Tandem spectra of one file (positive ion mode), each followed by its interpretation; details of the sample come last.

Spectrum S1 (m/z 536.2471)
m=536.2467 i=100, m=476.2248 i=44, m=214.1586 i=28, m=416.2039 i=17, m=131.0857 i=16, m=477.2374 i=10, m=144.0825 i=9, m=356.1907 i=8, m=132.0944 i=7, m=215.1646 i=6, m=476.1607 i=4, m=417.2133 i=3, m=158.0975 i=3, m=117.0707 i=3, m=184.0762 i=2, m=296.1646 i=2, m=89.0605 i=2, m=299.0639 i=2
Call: Neutral losses: C2H4O2 to 476.2248. By mass alone: 131.0857 C10H11+. RT = 4.7 min

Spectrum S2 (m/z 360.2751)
m=293.2106 i=100 = C18H29O3+ (loss of CH9NO2), m=99.0805 i=33 = C6H11O+, m=125.0959 i=29 = C8H13O+, m=294.2140 i=27, m=151.1139 i=24, m=189.1152 i=22 = C12H15NO+•, m=195.1408 i=21, m=275.2047 i=17, m=153.0928 i=15, m=97.1023 i=15, m=155.1084 i=15, m=109.1023 i=14, m=79.0552 i=14 = C6H7+, m=107.0863 i=12 = C8H11+, m=223.1344 i=11, m=81.0706 i=9 = C6H9+, m=83.0862 i=8 = C6H11+, m=133.1024 i=8
Call: The ion is C19H38NO5+. This scan alone may not settle the call. Confidence 0.98. RT = 4.7 min

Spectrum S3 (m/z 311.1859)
m=209.1173 i=100 = C12H17O3+, m=237.1120 i=80 = C13H17O4+ (loss of C4H10O), m=255.1223 i=16 = C13H19O5+ (loss of C4H8), m=210.1207 i=16, m=238.1154 i=13, m=248.9044 i=9, m=153.0547 i=9 = C8H9O3+, m=311.1891 i=8, m=293.1795 i=7, m=293.2153 i=6, m=266.9112 i=6, m=109.1010 i=5 = C8H13+, m=111.0443 i=5 = C6H7O2+, m=95.0864 i=5 = C7H11+, m=181.0518 i=4, m=191.1096 i=4, m=192.9134 i=4, m=148.0887 i=4
Call: Likely formula C17H26O5 ([M+H]+, ion C17H27O5+). Confidence 0.87. RT = 4.6 min

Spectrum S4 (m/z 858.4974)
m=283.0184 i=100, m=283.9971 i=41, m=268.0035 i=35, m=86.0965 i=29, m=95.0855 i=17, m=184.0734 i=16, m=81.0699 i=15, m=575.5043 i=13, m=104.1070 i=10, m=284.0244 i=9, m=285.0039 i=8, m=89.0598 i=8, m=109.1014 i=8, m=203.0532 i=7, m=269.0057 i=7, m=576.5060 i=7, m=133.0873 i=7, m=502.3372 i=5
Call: By mass alone: 109.1014 C8H13+, 104.1070 C5H14NO+, 95.0855 C7H11+, 89.0598 C4H9O2+, 86.0965 C5H12N+, 81.0699 C6H9+. RT = 5.6 min

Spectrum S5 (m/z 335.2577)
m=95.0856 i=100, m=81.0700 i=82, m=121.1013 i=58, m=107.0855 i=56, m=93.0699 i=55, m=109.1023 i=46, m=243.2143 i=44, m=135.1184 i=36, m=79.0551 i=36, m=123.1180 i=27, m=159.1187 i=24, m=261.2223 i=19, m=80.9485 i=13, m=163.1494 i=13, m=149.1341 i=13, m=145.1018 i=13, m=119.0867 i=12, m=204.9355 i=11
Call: Ranked ion formulas (unconfirmed): C21H35O3+ (46% of fragment height). Assuming C21H35O3+: fragments: 261.2223 C18H29O+, 145.1018 C11H13+, 121.1013 C9H13+, 107.0855 C8H11+, 95.0856 C7H11+, 93.0699 C7H9+, 81.0700 C6H9+, 79.0551 C6H7+. RT = 4.5 min

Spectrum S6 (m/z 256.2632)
m=256.2632 i=100 = C16H34NO+ (precursor), m=88.0757 i=10 = C4H10NO+, m=102.0913 i=6 = C5H12NO+, m=116.1068 i=1 = C6H14NO+, m=85.1022 i=1, m=83.0863 i=1 = C6H11+, m=100.0766 i=1 = C5H10NO+, m=95.0861 i=1 = C7H11+, m=109.1019 i=1 = C8H13+, m=97.1017 i=1 = C7H13+
Call: Likely Palmitamide, CCCCCCCCCCCCCCCC(N)=O or a close isomer (C16H33NO, [M+H]+). Class: Fatty Acyls. Confidence 0.78. RT = 5.6 min.
Chance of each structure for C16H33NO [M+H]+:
Palmitamide, CCCCCCCCCCCCCCCC(N)=O: 78%
other: 22%

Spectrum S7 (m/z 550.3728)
m=378.2276 i=100 = C21H32NO5+, m=304.1535 i=52 = C17H22NO4+, m=276.1587 i=45 = C16H22NO3+, m=379.2309 i=31, m=322.1645 i=28 = C17H24NO5+, m=550.3748 i=26 = C31H52NO7+ (precursor), m=258.1486 i=26 = C16H20NO2+, m=332.2214 i=20 = C20H30NO3+, m=217.1228 i=18 = C14H17O2+, m=192.0653 i=17 = C10H10NO3+, m=239.1253 i=15, m=490.3516 i=15 = C29H48NO5+ (loss of C2H4O2), m=95.0855 i=15 = C7H11+, m=216.1384 i=14 = C14H18NO+, m=305.1622 i=11 = C17H23NO4+•, m=81.0702 i=10 = C6H9+, m=262.1479 i=9, m=277.1618 i=9
Call: Ion formula probably C31H52NO7+. This scan alone may not settle the call. Confidence 0.76. RT = 5.8 min

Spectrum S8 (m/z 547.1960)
m=147.0441 i=100 = C9H7O2+, m=167.0704 i=15 = C9H11O3+, m=148.0472 i=13, m=383.1486 i=13 = C22H23O6+, m=107.0492 i=11 = C7H7O+, m=119.0490 i=10 = C8H7O+, m=515.1685 i=10 = C30H27O8+ (loss of CH4O), m=191.0699 i=9 = C11H11O3+, m=384.1585 i=5, m=516.1846 i=5, m=291.1048 i=5, m=351.1287 i=5, m=323.1331 i=4, m=207.0680 i=4, m=217.0898 i=4, m=161.0622 i=4, m=368.1311 i=4
Call: Likely formula C31H30O9 ([M+H]+, ion C31H31O9+). Confidence 0.72. RT = 4.8 min

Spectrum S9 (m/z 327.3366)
m=310.3096 i=100 = C20H40NO+ (loss of NH3), m=327.3367 i=73 = C20H43N2O+ (precursor), m=311.3132 i=25, m=125.0962 i=19 = C8H13O+, m=95.0865 i=10 = C7H11+, m=81.0702 i=10 = C6H9+, m=98.9842 i=8, m=293.2121 i=7, m=109.1024 i=7, m=275.2052 i=6, m=310.2769 i=6, m=151.1140 i=5, m=95.0167 i=5, m=83.0864 i=5 = C6H11+, m=97.1021 i=4 = C7H13+, m=93.0709 i=4, m=121.1024 i=4, m=133.1026 i=4
Call: Ion formula probably C20H43N2O+. The call may need more than this one scan. Confidence 0.60. RT = 5.1 min

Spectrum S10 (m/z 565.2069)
m=161.0597 i=100 = C10H9O2+, m=147.0440 i=64 = C9H7O2+, m=133.0647 i=41 = C9H9O+, m=191.0702 i=27 = C11H11O3+, m=193.0862 i=25 = C11H13O3+, m=105.0699 i=25 = C8H9+, m=177.0549 i=13 = C10H9O3+, m=162.0632 i=12, m=209.0809 i=10 = C11H13O4+, m=131.0493 i=8 = C9H7O+, m=148.0501 i=7, m=115.0555 i=6, m=103.0554 i=5, m=192.0764 i=5, m=163.0772 i=5, m=447.3549 i=4
Call: Ion formula probably C31H33O10+. Confidence 0.82. RT = 4.8 min.
Chance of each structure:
COc1cc(C(O)C(C)Oc2c(OC)cc(C=CCOC(=O)C=Cc3ccc(O)cc3)cc2OC)cc2c1OCO2 as [M+H]+ (in silico): 8%
COc1cc(C(O)C(COC(=O)C=Cc2ccc(O)cc2)Oc2c(OC)cc(C=CCO)cc2OC)cc(OC)c1O as [M+H-H2O]+ (in silico): 3%
other: 89%

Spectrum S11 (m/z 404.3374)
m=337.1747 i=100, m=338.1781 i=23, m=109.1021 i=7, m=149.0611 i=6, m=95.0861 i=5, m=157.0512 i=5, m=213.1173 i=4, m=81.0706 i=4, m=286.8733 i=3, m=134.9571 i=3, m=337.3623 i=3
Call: By mass alone: 157.0512 C8H5N4+, 95.0861 C7H11+. RT = 5.0 min

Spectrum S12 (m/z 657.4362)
m=267.1222 i=100 = C14H19O5+, m=323.1848 i=76 = C18H27O5+, m=103.0389 i=69 = C4H7O3+, m=415.1751 i=41 = C23H27O7+, m=163.1117 i=35 = C11H15O+, m=527.2999 i=22 = C31H43O7+, m=471.2376 i=21 = C27H35O7+, m=268.1259 i=17, m=107.0491 i=16 = C7H7O+, m=324.1881 i=16, m=149.0597 i=14 = C9H9O2+, m=83.0492 i=13 = C5H7O+, m=161.0809 i=12 = C7H13O4+, m=89.0597 i=12, m=117.0910 i=11 = C6H13O2+, m=433.1854 i=11 = C23H29O8+, m=219.1746 i=11 = C15H23O+, m=416.1772 i=9
Call: Likely formula C39H60O8 ([M+H]+, ion C39H61O8+). Class: Benzene and substituted derivatives. Confidence 0.93. RT = 5.6 min.
Chance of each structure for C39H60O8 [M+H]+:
CC(C)(C)c1cc(CCC(=O)OCC(CO)(CO)COC(=O)CCc2cc(C(C)(C)C)c(O)c(C(C)(C)C)c2)cc(C(C)(C)C)c1O: 30%
other: 70%

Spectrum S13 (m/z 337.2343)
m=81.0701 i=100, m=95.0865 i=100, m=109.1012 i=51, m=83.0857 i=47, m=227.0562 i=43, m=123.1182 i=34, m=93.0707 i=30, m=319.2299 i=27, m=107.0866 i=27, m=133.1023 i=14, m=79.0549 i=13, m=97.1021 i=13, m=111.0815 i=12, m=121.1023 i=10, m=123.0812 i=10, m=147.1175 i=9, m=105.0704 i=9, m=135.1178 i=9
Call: By mass alone: 109.1012 C8H13+, 105.0704 C8H9+, 83.0857 C6H11+, 81.0701 C6H9+. RT = 4.9 min

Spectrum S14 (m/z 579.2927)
m=155.0104 i=100 = C3H8O5P+, m=337.2729 i=51 = C21H37O3+, m=98.9841 i=37 = H4O4P+, m=147.0443 i=33 = C9H7O2+, m=95.0854 i=29 = C7H11+, m=81.0699 i=22 = C6H9+, m=263.2374 i=19 = C18H31O+, m=109.1011 i=17 = C8H13+, m=338.2827 i=16, m=245.2292 i=12, m=121.1024 i=12, m=123.1183 i=11, m=107.0865 i=10 = C8H11+, m=109.0289 i=6 = C6H5O2+, m=447.3515 i=6, m=93.0703 i=5 = C7H9+, m=83.0861 i=5 = C6H11+, m=133.1018 i=5 = C10H13+
Call: Ion formula probably C27H48O11P+. Class: Glycerophospholipids. Confidence 0.81. RT = 4.9 min

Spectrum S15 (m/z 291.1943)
m=291.1954 i=100 = C18H27O3+ (precursor), m=237.1123 i=4, m=273.1845 i=4 = C18H25O2+ (loss of H2O), m=93.0699 i=3 = C7H9+, m=119.0857 i=3 = C9H11+, m=131.0856 i=3 = C10H11+, m=81.0701 i=3 = C6H9+, m=97.1011 i=3 = C7H13+, m=107.0856 i=2 = C8H11+, m=79.0544 i=2 = C6H7+, m=147.0804 i=2 = C10H11O+, m=91.0542 i=2 = C7H7+, m=95.0864 i=2 = C7H11+, m=145.1032 i=2, m=105.0711 i=1, m=83.0863 i=1 = C6H11+, m=109.1022 i=1, m=133.1028 i=1
Call: The ion is C18H27O3+. Confidence 0.98. RT = 5.3 min

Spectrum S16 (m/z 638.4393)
m=497.4229 i=100, m=498.4256 i=44, m=241.1796 i=33 = C14H25O3+, m=149.1325 i=29 = C11H17+, m=83.0856 i=25 = C6H11+, m=95.0855 i=19 = C7H11+, m=167.1430 i=18 = C11H19O+, m=81.0700 i=17 = C6H9+, m=97.1012 i=16 = C7H13+, m=109.1012 i=14 = C8H13+, m=85.1013 i=11 = C6H13+, m=107.0855 i=11 = C8H11+, m=125.0961 i=9 = C8H13O+, m=93.0699 i=9 = C7H9+, m=97.0649 i=7 = C6H9O+, m=313.2731 i=7 = C19H37O3+, m=239.2366 i=7 = C16H31O+, m=111.0817 i=7
Call: The ion is C32H65NO9P+. Class: Glycerophospholipids. Confidence 1.00. RT = 5.6 min

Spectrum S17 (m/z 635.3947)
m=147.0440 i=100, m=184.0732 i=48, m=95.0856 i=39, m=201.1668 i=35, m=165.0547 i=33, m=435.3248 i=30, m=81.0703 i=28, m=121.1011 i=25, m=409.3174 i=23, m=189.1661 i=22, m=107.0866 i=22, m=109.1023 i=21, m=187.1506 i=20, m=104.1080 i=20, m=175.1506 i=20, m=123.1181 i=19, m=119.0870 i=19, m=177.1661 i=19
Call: By mass alone: 121.1011 C9H13+, 95.0856 C7H11+, 81.0703 C6H9+. RT = 5.2 min

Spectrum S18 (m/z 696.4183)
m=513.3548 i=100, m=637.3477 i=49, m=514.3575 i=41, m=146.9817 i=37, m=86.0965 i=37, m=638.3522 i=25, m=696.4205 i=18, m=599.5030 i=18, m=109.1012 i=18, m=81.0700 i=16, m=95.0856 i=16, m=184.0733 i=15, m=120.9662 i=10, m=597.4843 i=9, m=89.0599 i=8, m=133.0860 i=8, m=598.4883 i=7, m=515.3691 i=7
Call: By mass alone: 133.0860 C6H13O3+, 109.1012 C8H13+, 95.0856 C7H11+, 89.0599 C4H9O2+, 86.0965 C5H12N+, 81.0700 C6H9+. RT = 5.4 min

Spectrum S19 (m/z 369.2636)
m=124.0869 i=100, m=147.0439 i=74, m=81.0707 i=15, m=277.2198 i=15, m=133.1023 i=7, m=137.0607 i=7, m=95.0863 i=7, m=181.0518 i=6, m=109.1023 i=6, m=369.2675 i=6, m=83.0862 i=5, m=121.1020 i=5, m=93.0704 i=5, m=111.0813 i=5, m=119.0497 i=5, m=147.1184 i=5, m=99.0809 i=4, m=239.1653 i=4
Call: Ion formula probably C21H37O5+. Another ion of the same compound would help confirm this. RT = 4.7 min

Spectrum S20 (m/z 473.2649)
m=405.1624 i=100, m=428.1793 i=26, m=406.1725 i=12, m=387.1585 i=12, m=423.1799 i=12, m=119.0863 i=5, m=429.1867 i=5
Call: Ion formula probably C22H43NaO7P+. Another ion of the same compound would help confirm this. Some main peaks are unassigned, so the spectrum may be mixed. RT = 4.9 min

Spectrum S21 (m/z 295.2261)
m=277.2157 i=100 = C18H29O2+ (loss of H2O), m=151.1117 i=34 = C10H15O+, m=93.0685 i=33, m=111.0790 i=33, m=295.2263 i=33 = C18H31O3+ (precursor), m=179.1429 i=32 = C12H19O+, m=81.0687 i=31, m=105.0685 i=29, m=278.2189 i=25, m=95.0841 i=25, m=107.0841 i=24, m=135.1167 i=22 = C10H15+, m=121.1011 i=22 = C9H13+, m=133.1011 i=20 = C10H13+, m=95.0477 i=19, m=165.1275 i=19 = C11H17O+, m=79.0531 i=19, m=109.0998 i=17
Call: Likely formula C18H30O3 ([M+H]+, ion C18H31O3+). Confidence 0.79. RT = 5.3 min

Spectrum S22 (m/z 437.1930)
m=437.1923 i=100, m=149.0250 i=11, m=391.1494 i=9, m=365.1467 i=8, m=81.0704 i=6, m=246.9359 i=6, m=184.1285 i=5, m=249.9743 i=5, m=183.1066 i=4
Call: Ion formula probably C24H30NaO6+. This scan alone may not settle the call. RT = 4.7 min

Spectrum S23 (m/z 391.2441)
m=391.2455 i=100 = C21H36NaO5+ (precursor), m=149.0234 i=50 = C8H5O3+, m=323.1589 i=7, m=167.0336 i=5 = C8H7O4+, m=150.0268 i=5
Call: Ion formula probably C21H36NaO5+. Confidence 0.72. RT = 5.1 min

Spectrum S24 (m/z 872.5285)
m=184.0733 i=100, m=146.9817 i=67 = C2H5NaO4P+, m=86.0965 i=40 = C5H12N+, m=804.5515 i=32, m=621.4855 i=27, m=805.5546 i=24, m=745.4776 i=15, m=81.0708 i=14 = C6H9+, m=185.0770 i=13, m=622.4877 i=13 = C33H68NO9+, m=687.6271 i=13, m=95.0855 i=12 = C7H11+, m=101.0598 i=12 = C5H9O2+, m=746.4800 i=11, m=806.5605 i=8, m=688.6339 i=7, m=109.1023 i=7, m=125.0013 i=6
Call: Ion formula probably C43H80NNaO13P+. Another ion of the same compound would help confirm this. Confidence 0.61. RT = 5.5 min

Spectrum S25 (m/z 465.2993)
m=419.2947 i=100 = C29H39O2+ (loss of CH2O2), m=337.2733 i=81, m=233.1535 i=55 = C15H21O2+, m=421.3097 i=43 = C29H41O2+ (loss of CO2), m=420.2979 i=40, m=169.0261 i=35, m=95.0856 i=32 = C7H11+, m=401.2837 i=32 = C29H37O+ (loss of CH2O2 + H2O), m=247.1688 i=22 = C16H23O2+, m=187.1481 i=22 = C14H19+, m=173.1324 i=21 = C13H17+, m=269.1491 i=21, m=81.0700 i=20 = C6H9+, m=109.1012 i=19 = C8H13+, m=447.2969 i=19, m=381.2748 i=18, m=199.1479 i=16 = C15H19+, m=175.1483 i=16 = C13H19+
Call: Ion formula probably C30H41O4+. Confidence 0.80. RT = 5.4 min

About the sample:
Organism: Zea mays with Bacillus subtilis
Instrument: Q-Exactive
Preparation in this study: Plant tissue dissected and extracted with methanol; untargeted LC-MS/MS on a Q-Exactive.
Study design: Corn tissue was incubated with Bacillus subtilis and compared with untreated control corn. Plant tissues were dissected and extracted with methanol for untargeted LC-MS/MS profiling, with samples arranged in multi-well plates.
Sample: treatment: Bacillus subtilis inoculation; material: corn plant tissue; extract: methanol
Project: Corn-Bacillus Interaction V
Accession: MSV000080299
